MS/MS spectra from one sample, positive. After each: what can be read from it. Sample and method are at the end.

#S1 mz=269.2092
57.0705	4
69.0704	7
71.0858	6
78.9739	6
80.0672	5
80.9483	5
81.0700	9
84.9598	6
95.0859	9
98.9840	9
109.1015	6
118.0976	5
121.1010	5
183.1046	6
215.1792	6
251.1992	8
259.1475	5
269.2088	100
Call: Ion formula probably C14H30NaO3+. Class: Organooxygen compounds. Another ion of the same compound would help confirm this. RT 377 s.
Peak assignments: 269.2088 C14H30NaO3+ precursor; 251.1992 C14H28NaO2+ loss of H2O; 121.1010 C9H13+ loss of C5H17NaO3; 109.1015 C8H13+ loss of C6H17NaO3; 95.0859 C7H11+ loss of C7H19NaO3; 81.0700 C6H9+ loss of C8H21NaO3; 71.0858 C5H11+ loss of C9H19NaO3; 69.0704 C5H9+; 57.0705 C4H9+

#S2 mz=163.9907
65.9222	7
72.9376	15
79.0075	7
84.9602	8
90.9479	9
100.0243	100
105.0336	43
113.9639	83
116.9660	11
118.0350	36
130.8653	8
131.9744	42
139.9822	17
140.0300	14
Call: Probably not a sample metabolite as such: iron adduct ion, FeC5H6N3+. A better scan would help confirm this. RT 402 s.

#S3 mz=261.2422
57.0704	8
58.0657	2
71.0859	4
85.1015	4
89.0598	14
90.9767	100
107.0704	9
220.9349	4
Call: Ion formula probably C15H33O3+. Some main peaks are unassigned, so the spectrum may be mixed. RT 406 s.

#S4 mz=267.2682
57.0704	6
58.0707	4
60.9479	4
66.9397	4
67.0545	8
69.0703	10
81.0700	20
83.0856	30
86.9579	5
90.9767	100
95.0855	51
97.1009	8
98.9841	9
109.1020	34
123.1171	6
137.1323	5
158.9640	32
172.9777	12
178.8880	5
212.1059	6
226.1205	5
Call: The ion is C18H35O+. Some main peaks are unassigned, so the spectrum may be mixed. RT 464 s.

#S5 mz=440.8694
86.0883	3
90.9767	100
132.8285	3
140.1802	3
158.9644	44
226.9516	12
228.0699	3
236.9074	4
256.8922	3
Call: Likely inorganic or metal-containing ion. RT 475 s.

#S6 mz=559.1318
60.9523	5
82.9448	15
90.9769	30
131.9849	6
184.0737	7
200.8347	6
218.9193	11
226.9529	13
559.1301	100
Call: Unknown. RT 496 s.

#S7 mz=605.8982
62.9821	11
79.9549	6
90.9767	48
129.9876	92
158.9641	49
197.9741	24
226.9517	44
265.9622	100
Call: Likely inorganic or metal-containing ion. RT 531 s.

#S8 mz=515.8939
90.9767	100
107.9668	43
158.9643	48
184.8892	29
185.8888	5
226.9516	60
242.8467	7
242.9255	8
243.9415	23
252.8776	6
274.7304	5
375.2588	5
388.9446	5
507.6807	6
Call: Likely inorganic or metal-containing ion. RT 531 s.

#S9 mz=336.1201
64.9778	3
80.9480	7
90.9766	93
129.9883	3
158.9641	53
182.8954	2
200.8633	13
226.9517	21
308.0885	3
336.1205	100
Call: The ion is C18H19NNaO4+. Another ion of the same compound would help confirm this. Some main peaks are unassigned, so the spectrum may be mixed. RT 546 s.

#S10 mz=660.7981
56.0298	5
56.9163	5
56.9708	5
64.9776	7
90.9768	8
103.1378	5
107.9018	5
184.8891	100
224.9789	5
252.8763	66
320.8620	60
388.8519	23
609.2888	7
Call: Likely inorganic or metal-containing ion. RT 549 s.

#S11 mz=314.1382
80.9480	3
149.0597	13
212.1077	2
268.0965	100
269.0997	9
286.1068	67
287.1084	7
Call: Likely Coumarin 314, CCOC(=O)c1cc2cc3c4c(c2oc1=O)CCCN4CCC3 or a close isomer (C18H19NO4, [M+H]+). RT 562 s.
Peak assignments: 286.1068 C16H16NO4+ loss of C2H4; 268.0965 C16H14NO3+ loss of C2H6O; 149.0597 C9H9O2+ loss of C9H11NO2
Ranked candidates for C18H19NO4 [M+H]+: 0.48 Coumarin 314, CCOC(=O)c1cc2cc3c4c(c2oc1=O)CCCN4CCC3; 0.52 not listed

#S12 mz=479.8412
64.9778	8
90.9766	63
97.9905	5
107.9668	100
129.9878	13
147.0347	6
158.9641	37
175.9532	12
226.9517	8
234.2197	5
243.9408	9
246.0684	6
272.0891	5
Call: Likely inorganic or metal-containing ion. RT 570 s.
